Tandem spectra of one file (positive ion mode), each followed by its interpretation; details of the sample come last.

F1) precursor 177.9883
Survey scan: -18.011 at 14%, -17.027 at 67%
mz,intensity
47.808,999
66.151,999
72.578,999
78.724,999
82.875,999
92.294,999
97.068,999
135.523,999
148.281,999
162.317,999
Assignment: Reads as inorganic or metal-containing ion. A better scan would help confirm this. Estimated probability 0.72. Retention time: 22.2 min. Collision energy 20.

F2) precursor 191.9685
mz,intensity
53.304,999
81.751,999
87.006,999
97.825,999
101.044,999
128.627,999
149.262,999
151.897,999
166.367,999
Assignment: Reads as inorganic or metal-containing ion. A better scan would help confirm this. Estimated probability 0.78. Retention time: 22.2 min. Collision energy 20.

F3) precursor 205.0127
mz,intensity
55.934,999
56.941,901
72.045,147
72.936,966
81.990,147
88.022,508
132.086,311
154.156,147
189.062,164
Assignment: Reads as inorganic or metal-containing ion. A better scan would help confirm this. Estimated probability 0.75. Retention time: 22.2 min. Collision energy 20.

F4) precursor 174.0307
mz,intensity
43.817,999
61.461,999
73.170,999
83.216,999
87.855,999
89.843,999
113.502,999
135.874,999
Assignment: Best ion formula, uncertain: C5H8N3O2S+. A better scan would help confirm this. Much of the strong signal is not assigned to this ion. Retention time: 22.2 min. Collision energy 20.

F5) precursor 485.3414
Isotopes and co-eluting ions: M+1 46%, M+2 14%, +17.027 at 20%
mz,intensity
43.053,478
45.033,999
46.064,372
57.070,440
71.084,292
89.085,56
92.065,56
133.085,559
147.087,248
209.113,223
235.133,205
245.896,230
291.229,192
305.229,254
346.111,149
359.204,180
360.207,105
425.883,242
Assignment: Fragments with one fitting formula: 71.084 C5H11+, 57.070 C4H9+, 46.064 C2H8N+, 45.033 C2H5O+, 43.053 C3H7+. No formula scored well. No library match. Retention time: 22.2 min. Collision energy 20.

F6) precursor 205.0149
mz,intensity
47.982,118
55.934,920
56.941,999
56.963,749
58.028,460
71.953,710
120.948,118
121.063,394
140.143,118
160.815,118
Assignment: Reads as inorganic or metal-containing ion. Estimated probability 0.65. Retention time: 22.3 min. Collision energy 20.

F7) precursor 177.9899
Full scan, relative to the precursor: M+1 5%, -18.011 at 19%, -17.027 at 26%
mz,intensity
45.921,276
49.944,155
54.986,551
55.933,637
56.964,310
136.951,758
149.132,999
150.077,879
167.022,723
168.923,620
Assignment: Reads as inorganic or metal-containing ion. Estimated probability 0.65. Retention time: 22.4 min. Collision energy 20.

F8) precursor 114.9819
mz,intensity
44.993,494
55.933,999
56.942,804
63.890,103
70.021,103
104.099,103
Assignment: Reads as inorganic or metal-containing ion. Estimated probability 0.80. Retention time: 22.4 min. Collision energy 20.

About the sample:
Species: Homo sapiens
Mass spectrometer: Bruker TIMS tof MS
Material: urine
Extract: FASP filtrate
Run details: sample source: Urine; chromatography: Reversed phase; Bruker Intensity Solo 1.8 C18-2 (2.1 × 100 mm 1.8 μm 90 Å); factor: Metabolite peak Area
Study: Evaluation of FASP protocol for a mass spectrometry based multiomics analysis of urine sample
